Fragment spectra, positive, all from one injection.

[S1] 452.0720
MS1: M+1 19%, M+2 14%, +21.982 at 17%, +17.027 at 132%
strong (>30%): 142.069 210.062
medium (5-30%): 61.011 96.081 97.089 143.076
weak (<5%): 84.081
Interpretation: [M+H]+ of C13H25NO10S3, probably (Methylsulfinyl)pentyl glucosinolate, C[S+]([O-])CCCCCC(=NOS(=O)(=O)O)SC1OC(CO)C(O)C(O)C1O. Estimated probability 0.87. Eluted at 7.5 min. Collision energy 30.
Peak assignments: 61.011 = C2H5S+; 96.081 = C6H10N+; 142.069 = C7H12NS+
Possible structures for C13H25NO10S3 [M+H]+ (probability): (Methylsulfinyl)pentyl glucosinolate, C[S+]([O-])CCCCCC(=NOS(=O)(=O)O)SC1OC(CO)C(O)C(O)C1O (87%); none of these (13%)

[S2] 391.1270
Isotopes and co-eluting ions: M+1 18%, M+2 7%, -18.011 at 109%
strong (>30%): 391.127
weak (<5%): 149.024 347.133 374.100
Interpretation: Ion formula probably C20H20N2NaO5+. A better scan would help confirm this. Estimated probability 0.84. Eluted at 7.5 min. Collision energy 30.
Peak assignments: 149.024 = C8H5O3+; 374.100 = C20H17NNaO5+; 391.127 = precursor

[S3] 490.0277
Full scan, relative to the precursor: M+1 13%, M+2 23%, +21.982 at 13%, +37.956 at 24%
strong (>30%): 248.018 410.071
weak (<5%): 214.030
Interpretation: Ion formula probably C13H25KNO10S3+. Estimated probability 0.75. Eluted at 7.5 min. Collision energy 30.
Peak assignments: 410.071 = C13H25KNO7S2+
Possible structures for C13H25NO10S3 [M+K]+ (probability): (Methylsulfinyl)pentyl glucosinolate, C[S+]([O-])CCCCCC(=NOS(=O)(=O)O)SC1OC(CO)C(O)C(O)C1O (30%); none of these (70%)

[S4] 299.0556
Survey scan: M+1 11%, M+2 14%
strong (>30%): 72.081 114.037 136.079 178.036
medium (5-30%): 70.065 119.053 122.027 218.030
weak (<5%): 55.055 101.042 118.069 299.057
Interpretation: Tentatively Sulforaphane-cysteine, C[S+]([O-])CCCCNC(=S)SCC(N)C(=O)O (C9H18N2O3S3, [M+H]+). Class: Carboxylic acids and derivatives. Estimated probability 0.53. Eluted at 7.5 min. Collision energy 30.
Peak assignments: 70.065 = C4H8N+; 72.081 = C4H10N+; 101.042 = C5H9S+; 114.037 = C5H8NS+; 119.053 = C5H11OS+; 122.027 = C3H8NO2S+; 136.079 = C5H14NOS+; 178.036 = C6H12NOS2+; 218.030 = C8H12NO2S2+; 299.057 = precursor
Possible structures for C9H18N2O3S3 [M+H]+ (probability): Sulforaphane-cysteine, C[S+]([O-])CCCCNC(=S)SCC(N)C(=O)O (53%); none of these (47%)

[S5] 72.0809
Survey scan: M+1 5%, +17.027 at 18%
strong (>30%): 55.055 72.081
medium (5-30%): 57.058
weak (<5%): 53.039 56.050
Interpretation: Ion formula C4H10N+; adduct and structure open. Possibly formed in the source. Estimated probability 1.00. Eluted at 7.5 min. Collision energy 30.
Peak assignments: 55.055 = C4H7+; 56.050 = C3H6N+; 72.081 = precursor

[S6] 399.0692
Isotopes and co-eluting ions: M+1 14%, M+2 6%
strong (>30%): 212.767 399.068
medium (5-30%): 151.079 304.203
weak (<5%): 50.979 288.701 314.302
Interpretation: Reads as inorganic or metal-containing ion. Estimated probability 0.65. Eluted at 7.5 min. Collision energy 30.

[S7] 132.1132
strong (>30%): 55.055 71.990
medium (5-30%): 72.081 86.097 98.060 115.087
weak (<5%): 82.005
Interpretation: C5H14N3O+; most likely C5H13N3O as [M+H]+. No structure assigned. The spectrum may be mixed. Eluted at 7.6 min. Collision energy 30.

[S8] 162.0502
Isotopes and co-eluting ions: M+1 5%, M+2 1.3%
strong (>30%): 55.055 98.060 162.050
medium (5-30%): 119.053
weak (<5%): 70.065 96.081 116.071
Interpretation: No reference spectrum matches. No confident formula. Eluted at 7.6 min. Collision energy 30.

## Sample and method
Organism: Arabidopsis thaliana
Acquired on: Thermo Q Exactive HF hybrid Orbitrap
Sample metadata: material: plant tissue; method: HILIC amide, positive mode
Title: Arabidopsis Nit1 knockout metabolomics
